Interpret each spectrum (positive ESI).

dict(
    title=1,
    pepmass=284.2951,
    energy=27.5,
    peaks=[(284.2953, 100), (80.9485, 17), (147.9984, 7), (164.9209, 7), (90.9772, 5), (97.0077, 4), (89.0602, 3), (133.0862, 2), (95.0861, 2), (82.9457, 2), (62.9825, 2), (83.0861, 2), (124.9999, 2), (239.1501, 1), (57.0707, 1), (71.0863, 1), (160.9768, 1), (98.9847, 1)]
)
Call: Best ion formula, uncertain: C18H38NO+. This spectrum alone may not be enough to confirm it. The spectrum may be mixed. It comes off at 400 s.

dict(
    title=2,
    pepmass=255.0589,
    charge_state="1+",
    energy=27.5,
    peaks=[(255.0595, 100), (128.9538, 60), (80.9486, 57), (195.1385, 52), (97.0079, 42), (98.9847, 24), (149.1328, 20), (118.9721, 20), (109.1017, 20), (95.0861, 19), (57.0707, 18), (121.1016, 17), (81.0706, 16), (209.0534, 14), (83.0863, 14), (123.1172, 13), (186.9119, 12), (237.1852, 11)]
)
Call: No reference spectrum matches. No confident formula. Losses from the precursor: CH2O2 to 209.0534. It comes off at 401 s.

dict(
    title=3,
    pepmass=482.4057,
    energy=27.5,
    peaks=[(133.0862, 100), (89.0603, 96), (283.1752, 34), (441.2993, 31), (177.1123, 23), (149.1175, 18, "C7H17O3+"), (80.9486, 12), (90.9772, 12), (97.0057, 10), (97.0089, 9), (239.1492, 9, "C10H23O6+"), (82.9457, 9), (288.9241, 8), (220.9353, 7), (158.9647, 7), (306.8523, 7), (436.0168, 6), (165.0377, 6)]
)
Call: Ion C25H56NO7+, likely [M+NH4]+ of C25H52O7; structure open. This scan alone may not settle the call. It comes off at 401 s.
Candidates for C25H52O7 [M+NH4]+, with the chance of each: CCCCCCCCCCCCCOCCOCCOCCOCCOCCOCCO (0.27) | CCCCCCCCCCCC(C)OCCOCCOCCOCCOCCOCCO (in silico) (0.04) | something else (0.69)

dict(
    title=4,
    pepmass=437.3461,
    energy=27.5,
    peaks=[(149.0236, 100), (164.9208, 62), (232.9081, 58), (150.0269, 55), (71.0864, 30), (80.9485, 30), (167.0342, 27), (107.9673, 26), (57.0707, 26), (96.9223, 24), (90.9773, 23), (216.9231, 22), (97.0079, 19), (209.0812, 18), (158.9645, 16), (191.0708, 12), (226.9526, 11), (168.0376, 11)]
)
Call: The ion is C26H46NO4+. What was isolated is the M+1 isotope of that ion. It comes off at 402 s.

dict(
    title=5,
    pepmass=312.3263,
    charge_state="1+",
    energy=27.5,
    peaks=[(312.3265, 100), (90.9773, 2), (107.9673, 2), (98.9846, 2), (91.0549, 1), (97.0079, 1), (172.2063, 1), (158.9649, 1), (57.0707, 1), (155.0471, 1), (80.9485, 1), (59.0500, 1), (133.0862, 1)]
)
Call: Best ion formula, uncertain: C20H42NO+. This scan alone may not settle the call. It comes off at 402 s.

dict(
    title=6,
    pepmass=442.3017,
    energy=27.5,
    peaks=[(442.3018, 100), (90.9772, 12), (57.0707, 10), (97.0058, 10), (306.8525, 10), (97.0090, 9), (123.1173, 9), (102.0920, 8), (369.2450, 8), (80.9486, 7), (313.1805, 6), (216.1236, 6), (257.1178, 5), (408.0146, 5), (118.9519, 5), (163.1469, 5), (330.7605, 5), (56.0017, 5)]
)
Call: The ion is C26H42NaO4+. What was isolated is the M+1 isotope of that ion. It comes off at 403 s.

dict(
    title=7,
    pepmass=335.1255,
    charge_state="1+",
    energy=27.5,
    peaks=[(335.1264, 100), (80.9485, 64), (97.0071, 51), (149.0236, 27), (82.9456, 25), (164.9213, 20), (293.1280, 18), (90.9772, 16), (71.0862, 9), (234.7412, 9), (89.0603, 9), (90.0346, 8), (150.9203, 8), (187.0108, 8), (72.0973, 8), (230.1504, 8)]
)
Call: The ion is C19H20NaO4+. This ion alone may not settle the call. Much of the strong signal is not assigned to this ion. It comes off at 403 s.

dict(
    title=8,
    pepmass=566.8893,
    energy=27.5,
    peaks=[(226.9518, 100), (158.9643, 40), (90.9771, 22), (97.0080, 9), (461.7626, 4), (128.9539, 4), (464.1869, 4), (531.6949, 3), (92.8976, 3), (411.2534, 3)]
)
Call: Reads as inorganic or metal-containing ion. It comes off at 403 s.

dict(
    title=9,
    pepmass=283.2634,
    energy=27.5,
    peaks=[(283.2636, 100, "precursor"), (164.9209, 68), (95.0861, 54, "C7H11+"), (81.0706, 38, "C6H9+"), (83.0861, 34, "C6H11+"), (109.1016, 33, "C8H13+"), (89.0603, 32), (57.0707, 27, "C4H9+"), (97.1018, 25, "C7H13+"), (69.0707, 24, "C5H9+"), (135.1171, 21, "C10H15+"), (114.9618, 21), (71.0863, 20, "C5H11+"), (171.0240, 18), (147.9983, 17), (121.1015, 16, "C9H13+"), (123.1172, 14, "C9H15+"), (67.0550, 13, "C5H7+")]
)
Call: Ion C18H35O2+, likely [M+H]+ of C18H34O2; structure open. It comes off at 403 s.

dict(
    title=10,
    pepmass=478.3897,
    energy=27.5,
    peaks=[(71.0863, 100, "C5H11+"), (85.1019, 87, "C6H13+"), (57.0708, 55, "C4H9+"), (149.0237, 41, "C8H5O3+"), (80.9485, 38), (216.9231, 35), (88.1128, 22), (158.9643, 18), (90.9773, 17), (97.0079, 15), (226.9516, 13), (209.0814, 9, "C11H13O4+"), (99.1173, 9, "C7H15+"), (349.1829, 9), (206.8947, 8), (167.0341, 8, "C8H7O4+"), (191.0707, 6, "C11H11O3+"), (164.9209, 5)]
)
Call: Best ion formula, uncertain: C29H52NO4+. It comes off at 404 s.

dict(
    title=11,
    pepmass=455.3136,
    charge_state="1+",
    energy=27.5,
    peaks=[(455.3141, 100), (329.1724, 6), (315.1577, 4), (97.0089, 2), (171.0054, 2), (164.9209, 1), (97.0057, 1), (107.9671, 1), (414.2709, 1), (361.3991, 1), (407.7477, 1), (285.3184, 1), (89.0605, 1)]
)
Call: The ion is C27H44NaO4+. It comes off at 407 s.

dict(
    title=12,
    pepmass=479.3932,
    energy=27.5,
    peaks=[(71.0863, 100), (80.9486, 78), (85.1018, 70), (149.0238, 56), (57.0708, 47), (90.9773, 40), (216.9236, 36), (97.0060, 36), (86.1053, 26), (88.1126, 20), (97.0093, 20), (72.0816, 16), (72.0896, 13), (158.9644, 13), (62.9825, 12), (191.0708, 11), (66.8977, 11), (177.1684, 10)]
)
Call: Best ion formula, uncertain: C29H52NO4+. What was isolated is the M+1 isotope of that ion. It comes off at 407 s.

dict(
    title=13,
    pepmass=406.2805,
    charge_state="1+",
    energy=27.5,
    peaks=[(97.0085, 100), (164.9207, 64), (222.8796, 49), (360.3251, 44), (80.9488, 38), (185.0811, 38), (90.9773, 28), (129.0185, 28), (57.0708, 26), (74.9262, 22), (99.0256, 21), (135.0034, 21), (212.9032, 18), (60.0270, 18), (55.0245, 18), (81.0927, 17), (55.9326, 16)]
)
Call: Best ion formula, uncertain: C20H40NO7+. This spectrum alone may not be enough to confirm it. Much of the strong signal is not assigned to this ion. It comes off at 409 s.

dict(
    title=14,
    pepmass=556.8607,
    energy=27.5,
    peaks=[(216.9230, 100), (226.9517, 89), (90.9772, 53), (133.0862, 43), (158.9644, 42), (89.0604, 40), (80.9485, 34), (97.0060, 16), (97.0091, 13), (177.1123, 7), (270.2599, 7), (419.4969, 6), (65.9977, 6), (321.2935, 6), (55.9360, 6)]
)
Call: Reads as inorganic or metal-containing ion. It comes off at 409 s.

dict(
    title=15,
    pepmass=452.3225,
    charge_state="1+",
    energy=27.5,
    peaks=[(163.1332, 100, "C8H19O3+ (*OCCOCCOCCCC)"), (89.0603, 85, "C4H9O2+"), (145.1226, 68, "C8H17O2+ (*CCOCCOCCCC)"), (155.0706, 68, "C8H11O3+"), (133.0862, 42, "C6H13O3+"), (66.0070, 42), (317.1957, 28), (217.1074, 26, "C10H17O5+"), (107.0708, 22, "C4H11O3+"), (239.1495, 21, "C10H23O6+"), (149.1176, 18, "C7H17O3+"), (157.0862, 15, "C8H13O3+"), (255.1593, 15), (97.0071, 14), (261.1336, 11), (57.0707, 10, "C4H9+ (*CCCC)"), (173.0808, 10, "C8H13O4+"), (101.0966, 9, "C6H13O+ (*CCOCCCC)")]
)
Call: Likely Bis[2-(2-butoxyethoxy)ethyl] hexandioate, CCCCOCCOCCOC(=O)CCCCC(=O)OCCOCCOCCCC (C22H42O8, [M+NH4]+). It comes off at 410 s.
Candidates for C22H42O8 [M+NH4]+, with the chance of each: Bis[2-(2-butoxyethoxy)ethyl] hexandioate, CCCCOCCOCCOC(=O)CCCCC(=O)OCCOCCOCCCC (0.71) | something else (0.29)

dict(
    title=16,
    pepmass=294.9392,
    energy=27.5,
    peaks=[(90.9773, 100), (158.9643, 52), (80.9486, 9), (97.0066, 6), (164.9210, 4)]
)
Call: Reads as inorganic or metal-containing ion. It comes off at 410 s.

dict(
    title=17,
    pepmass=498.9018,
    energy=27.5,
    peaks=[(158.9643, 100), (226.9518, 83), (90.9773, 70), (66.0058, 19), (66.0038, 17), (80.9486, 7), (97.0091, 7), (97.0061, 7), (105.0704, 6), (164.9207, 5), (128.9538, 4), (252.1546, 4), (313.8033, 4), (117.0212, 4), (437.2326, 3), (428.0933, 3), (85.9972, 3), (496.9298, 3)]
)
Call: Reads as salt cluster ion (C7H3O10F6Na6+). It comes off at 410 s.

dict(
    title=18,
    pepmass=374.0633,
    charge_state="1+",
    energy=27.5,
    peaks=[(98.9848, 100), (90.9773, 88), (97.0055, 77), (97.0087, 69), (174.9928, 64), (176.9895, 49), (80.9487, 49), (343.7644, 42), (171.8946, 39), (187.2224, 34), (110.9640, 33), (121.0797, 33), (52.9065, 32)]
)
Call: Reads as inorganic or metal-containing ion. This scan alone may not settle the call. It comes off at 411 s.

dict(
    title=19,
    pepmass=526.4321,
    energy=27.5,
    peaks=[(133.0862, 100), (89.0603, 95), (65.8896, 70), (128.9539, 30), (97.0069, 30), (177.1124, 25), (65.8916, 21), (149.1176, 18, "C7H17O3+"), (327.2013, 16), (80.9486, 14), (216.9226, 11), (264.9288, 11), (459.6869, 8), (242.2494, 8, "C15H32NO+"), (164.9212, 7), (54.0168, 7), (272.1621, 6), (61.0654, 6, "C3H9O+")]
)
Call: Best ion formula, uncertain: C27H60NO8+. This spectrum alone may not be enough to confirm it. It comes off at 411 s.
Candidates for C27H56O8 [M+NH4]+, with the chance of each: CCCCCCCCCCCCCOCCOCCOCCOCCOCCOCCOCCO (0.22) | CC(C)CCCCCCCCCCOCCOCCOCCOCCOCCOCCOCCO (0.05) | something else (0.73)

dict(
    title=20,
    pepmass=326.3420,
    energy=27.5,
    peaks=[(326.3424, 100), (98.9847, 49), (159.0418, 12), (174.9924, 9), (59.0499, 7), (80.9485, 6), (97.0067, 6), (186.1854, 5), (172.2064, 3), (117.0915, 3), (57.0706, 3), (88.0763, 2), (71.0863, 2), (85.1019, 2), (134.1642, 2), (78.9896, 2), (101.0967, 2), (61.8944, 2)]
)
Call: Best ion formula, uncertain: C21H44NO+. This spectrum alone may not be enough to confirm it. The spectrum may be mixed. It comes off at 411 s.

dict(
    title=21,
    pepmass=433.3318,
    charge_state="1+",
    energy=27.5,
    peaks=[(71.0863, 100, "C5H11+"), (85.1019, 76, "C6H13+"), (57.0708, 50, "C4H9+"), (149.0236, 38, "C8H5O3+"), (209.0811, 8, "C11H13O4+"), (99.1175, 5, "C7H15+"), (191.0709, 4), (167.0344, 4)]
)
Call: Ion C27H45O4+, likely [M+H]+ of C27H44O4; structure open. It comes off at 412 s.
Candidates for C27H44O4 [M+H]+, with the chance of each: CC(C)CCCCCCCOC(=O)c1ccccc1C(=O)OCCCCCCC(C)C (0.14) | 2-O-decyl 1-O-nonyl benzene-1,2-dicarboxylate, CCCCCCCCCCOC(=O)c1ccccc1C(=O)OCCCCCCCCC (0.09) | something else (0.77)

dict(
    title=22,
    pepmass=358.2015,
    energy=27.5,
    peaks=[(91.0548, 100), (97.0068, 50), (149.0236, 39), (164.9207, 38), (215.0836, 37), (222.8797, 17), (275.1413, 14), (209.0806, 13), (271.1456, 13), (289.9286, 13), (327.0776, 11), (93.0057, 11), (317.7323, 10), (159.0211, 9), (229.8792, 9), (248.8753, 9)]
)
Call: Best ion formula, uncertain: C21H28NO4+. This scan alone may not settle the call. It comes off at 412 s.

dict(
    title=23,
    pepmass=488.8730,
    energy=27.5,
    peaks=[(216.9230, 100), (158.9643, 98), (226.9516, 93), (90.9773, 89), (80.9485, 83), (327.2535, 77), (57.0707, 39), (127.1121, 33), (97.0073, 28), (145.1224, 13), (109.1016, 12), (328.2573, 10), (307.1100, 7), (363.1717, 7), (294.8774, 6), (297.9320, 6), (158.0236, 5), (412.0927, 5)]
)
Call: Reads as salt cluster ion (C6O6ClF9Na5+). It comes off at 413 s.

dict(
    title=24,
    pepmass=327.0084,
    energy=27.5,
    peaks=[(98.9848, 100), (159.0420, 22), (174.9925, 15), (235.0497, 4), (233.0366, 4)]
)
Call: Best ion formula, uncertain: C9H19Cl3O4P+. It comes off at 415 s.

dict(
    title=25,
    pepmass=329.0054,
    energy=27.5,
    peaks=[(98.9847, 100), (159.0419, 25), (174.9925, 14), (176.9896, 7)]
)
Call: Best ion formula, uncertain: C9H19Cl3O4P+. What was isolated is the M+2 isotope of that ion. It comes off at 415 s.

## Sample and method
Organism or sample type: Homo sapiens
MS platform: Thermo Q Exactive Orbitrap
Sample: method: hexane phase; reversed phase C18; positive mode; strain: TERT-hWA; time: day 19; material: Adipocyte spheroids; extract: hexane phase; treatment: adipogenic differentiation cocktail
Data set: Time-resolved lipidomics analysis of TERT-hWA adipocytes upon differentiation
